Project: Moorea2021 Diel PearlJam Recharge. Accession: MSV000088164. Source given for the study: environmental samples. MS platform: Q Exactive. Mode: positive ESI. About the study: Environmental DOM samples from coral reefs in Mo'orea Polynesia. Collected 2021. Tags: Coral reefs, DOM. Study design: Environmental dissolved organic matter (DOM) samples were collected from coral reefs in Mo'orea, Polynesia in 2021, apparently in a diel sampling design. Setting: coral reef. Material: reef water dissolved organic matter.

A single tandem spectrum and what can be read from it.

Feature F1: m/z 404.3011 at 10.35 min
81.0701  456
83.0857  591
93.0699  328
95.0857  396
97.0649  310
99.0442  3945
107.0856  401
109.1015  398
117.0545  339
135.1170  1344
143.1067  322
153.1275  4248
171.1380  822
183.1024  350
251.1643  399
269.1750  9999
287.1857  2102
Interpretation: Ion formula probably C21H42NO6+. Confidence 0.56.
Peak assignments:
  m/z 81.0701 C6H9+
  m/z 83.0857 C6H11+
  m/z 99.0442 C5H7O2+
  m/z 107.0856 C8H11+
  m/z 135.1170 C10H15+
  m/z 153.1275 C10H17O+
  m/z 171.1380 C10H19O2+
  m/z 287.1857 C15H27O5+
